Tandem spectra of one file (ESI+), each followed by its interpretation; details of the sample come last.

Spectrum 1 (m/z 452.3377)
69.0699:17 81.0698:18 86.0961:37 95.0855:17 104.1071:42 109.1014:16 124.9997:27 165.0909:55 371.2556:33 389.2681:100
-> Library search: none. Formula candidates: C26H46NO5+, score 0.48. Low-mass fragments fit 109.1014 C8H13+, 104.1071 C5H14NO+, 95.0855 C7H11+, 86.0961 C5H12N+, 81.0698 C6H9+, 69.0699 C5H9+. Possible markers: 104.1071 (choline). It comes off at 7.3 min.

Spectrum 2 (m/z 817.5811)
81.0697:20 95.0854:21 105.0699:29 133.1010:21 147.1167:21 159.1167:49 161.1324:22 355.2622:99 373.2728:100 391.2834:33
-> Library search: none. Formula: undetermined. Low-mass fragments fit 161.1324 C12H17+, 159.1167 C12H15+, 147.1167 C11H15+, 133.1010 C10H13+, 105.0699 C8H9+, 95.0854 C7H11+, 81.0697 C6H9+. It comes off at 5.7 min.

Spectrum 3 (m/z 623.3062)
148.0756:38[C9H10NO+] 242.0873:28[C7H16NO8+] 299.1385:61[C17H19N2O3+] 301.1021:32 301.1544:65[C17H21N2O3+] 468.2120:84[C25H30N3O6+] 498.2157:48[C30H30N2O5+•] 499.2262:28 605.2955:83[C33H41N4O7+ (loss of H2O)] 623.3054:100[precursor]
-> Likely formula C33H42N4O8 ([M+H]+, ion C33H43N4O8+). Likely class: Tetrapyrroles and derivatives. It comes off at 5.8 min.

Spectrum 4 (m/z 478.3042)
67.0542:15[C5H7+] 81.0698:27[C6H9+] 93.0697:14[C7H9+] 95.0854:24[C7H11+] 109.1011:15[C8H13+] 149.0960:27[C10H13O+] 165.0909:81[C10H13O2+] 166.0939:17 415.2836:16 478.3034:100[precursor]
-> Likely formula C24H45N3O4 ([M+K]+, ion C24H45KN3O4+). Likely class: Carboxylic acids and derivatives. This ion alone may not settle the call. It comes off at 7.8 min.

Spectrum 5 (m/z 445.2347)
67.0541:6[C5H7+] 81.0697:12[C6H9+] 93.0698:9[C7H9+] 95.0854:11[C7H11+] 107.0853:6[C8H11+] 121.1012:8[C9H13+] 149.0960:100[C10H13O+] 165.0911:7[C10H13O2+] 189.1275:12[C13H17O+] 445.2372:17[precursor]
-> Best ion formula, uncertain: C22H38O7P+. The call may need more than this one scan. It comes off at 7.3 min.

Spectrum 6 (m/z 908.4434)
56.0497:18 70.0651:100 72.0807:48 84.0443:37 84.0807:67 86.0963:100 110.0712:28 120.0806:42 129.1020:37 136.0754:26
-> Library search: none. Formula: undetermined. Low-mass fragments fit 136.0754 C8H10NO+, 129.1020 C6H13N2O+, 120.0806 C8H10N+, 110.0712 C5H8N3+, 86.0963 C5H12N+, 84.0807 C5H10N+, 84.0443 C4H6NO+, 72.0807 C4H10N+, 70.0651 C4H8N+, 56.0497 C3H6N+. Possible markers: 136.0754 (tyrosine immonium), 120.0806 (phenylalanine immonium), 110.0712 (histidine immonium). It comes off at 5.4 min.

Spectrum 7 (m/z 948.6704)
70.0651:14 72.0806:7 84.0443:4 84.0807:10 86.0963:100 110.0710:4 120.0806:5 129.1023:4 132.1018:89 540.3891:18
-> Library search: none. Formula: undetermined. Low-mass fragments fit 132.1018 C6H14NO2+, 86.0963 C5H12N+, 84.0807 C5H10N+, 72.0806 C4H10N+, 70.0651 C4H8N+. Possible markers: 86.0963 (leucine or isoleucine immonium). It comes off at 6.1 min.

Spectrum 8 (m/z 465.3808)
67.0541:10[C5H7+] 69.0698:8[C5H9+] 70.0650:28[C4H8N+] 81.0698:14[C6H9+] 93.0698:9[C7H9+] 95.0853:10[C7H11+] 116.0706:11[C5H10NO2+] 151.0755:9[C9H11O2+] 191.1064:9[C12H15O2+] 465.3788:100[precursor]
-> Likely formula C26H48N4O3 ([M+H]+, ion C26H49N4O3+). Likely class: Carboxylic acids and derivatives. It comes off at 6.7 min.

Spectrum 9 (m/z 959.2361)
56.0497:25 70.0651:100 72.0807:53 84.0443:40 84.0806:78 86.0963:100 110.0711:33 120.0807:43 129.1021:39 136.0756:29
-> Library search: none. Formula: undetermined. Low-mass fragments fit 136.0756 C8H10NO+, 129.1021 C6H13N2O+, 120.0807 C8H10N+, 110.0711 C5H8N3+, 86.0963 C5H12N+, 84.0806 C5H10N+, 84.0443 C4H6NO+, 72.0807 C4H10N+, 70.0651 C4H8N+, 56.0497 C3H6N+. Possible markers: 136.0756 (tyrosine immonium), 120.0807 (phenylalanine immonium), 110.0711 (histidine immonium). It comes off at 5.4 min.

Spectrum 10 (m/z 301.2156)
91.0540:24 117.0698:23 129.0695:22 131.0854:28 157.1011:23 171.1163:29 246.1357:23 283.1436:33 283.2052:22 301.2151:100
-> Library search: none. Formula: undetermined. Losses from the precursor: H2O to 283.2052. Low-mass fragments fit 171.1163 C13H15+, 157.1011 C12H13+, 131.0854 C10H11+, 129.0695 C10H9+, 117.0698 C9H9+, 91.0540 C7H7+. Possible markers: 91.0540 (benzyl or tropylium). It comes off at 5.6 min.

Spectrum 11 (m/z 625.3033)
83.0856:36[C6H11+] 148.0756:100[C9H10NO+] 150.0914:77[C9H12NO+] 166.0860:45[C9H12NO2+] 168.0476:41[C8H10NOS+] 291.1720:48[C19H21N3+•] 293.1862:35[C16H25N2O3+] 333.1266:41 500.2250:58[C31H34NO3S+] 625.3072:57[precursor]
-> Likely formula C33H44N4O6S ([M+H]+, ion C33H45N4O6S+). It comes off at 6.1 min.

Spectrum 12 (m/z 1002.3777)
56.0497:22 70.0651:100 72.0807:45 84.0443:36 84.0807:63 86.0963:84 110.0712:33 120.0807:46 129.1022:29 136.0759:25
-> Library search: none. Formula: undetermined. Low-mass fragments fit 136.0759 C8H10NO+, 129.1022 C6H13N2O+, 120.0807 C8H10N+, 110.0712 C5H8N3+, 86.0963 C5H12N+, 84.0807 C5H10N+, 84.0443 C4H6NO+, 72.0807 C4H10N+, 70.0651 C4H8N+, 56.0497 C3H6N+. Possible markers: 136.0759 (tyrosine immonium), 120.0807 (phenylalanine immonium), 110.0712 (histidine immonium). It comes off at 5.5 min.

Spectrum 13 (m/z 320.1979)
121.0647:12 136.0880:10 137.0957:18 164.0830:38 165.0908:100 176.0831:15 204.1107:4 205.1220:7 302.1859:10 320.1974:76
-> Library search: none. Formula candidates: C15H31NO4P+, score 0.86; C17H26N3O3+, score 0.08. If right, neutral C15H30NO4P, [M+H]+. Assuming C15H31NO4P+: fragment formulas: 137.0957 C9H13O+, 121.0647 C8H9O+. It comes off at 7.1 min.

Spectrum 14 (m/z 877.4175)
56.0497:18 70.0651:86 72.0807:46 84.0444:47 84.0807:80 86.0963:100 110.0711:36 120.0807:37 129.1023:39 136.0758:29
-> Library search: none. Formula: undetermined. Low-mass fragments fit 136.0758 C8H10NO+, 129.1023 C6H13N2O+, 120.0807 C8H10N+, 110.0711 C5H8N3+, 86.0963 C5H12N+, 84.0807 C5H10N+, 84.0444 C4H6NO+, 72.0807 C4H10N+, 70.0651 C4H8N+, 56.0497 C3H6N+. Possible markers: 136.0758 (tyrosine immonium), 120.0807 (phenylalanine immonium), 110.0711 (histidine immonium). It comes off at 5.4 min.

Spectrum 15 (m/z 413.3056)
81.0698:39[C6H9+] 95.0852:36[C7H11+] 107.0491:49[C7H7O+] 108.0806:94 182.1176:100 288.1596:60 307.2018:37 342.2497:54 395.2924:82[C27H39O2+ (loss of H2O)] 413.3049:62[precursor]
-> Best ion formula, uncertain: C27H41O3+. It comes off at 6.3 min.
Ranked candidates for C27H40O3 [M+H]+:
  Calcipotriol, C=C1C(=CC=C2CCCC3(C)C2CCC3C(C)C=CC(O)C2CC2)CC(O)CC1O, p=0.47
  none of these, p=0.53

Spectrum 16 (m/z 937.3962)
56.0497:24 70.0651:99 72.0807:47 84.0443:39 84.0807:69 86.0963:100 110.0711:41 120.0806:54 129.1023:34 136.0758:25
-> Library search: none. Formula: undetermined. Low-mass fragments fit 136.0758 C8H10NO+, 129.1023 C6H13N2O+, 120.0806 C8H10N+, 110.0711 C5H8N3+, 86.0963 C5H12N+, 84.0807 C5H10N+, 84.0443 C4H6NO+, 72.0807 C4H10N+, 70.0651 C4H8N+, 56.0497 C3H6N+. Possible markers: 136.0758 (tyrosine immonium), 120.0806 (phenylalanine immonium), 110.0711 (histidine immonium). It comes off at 5.5 min.

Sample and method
Organism: Mus musculus
Acquired on: Q Exactive
Project: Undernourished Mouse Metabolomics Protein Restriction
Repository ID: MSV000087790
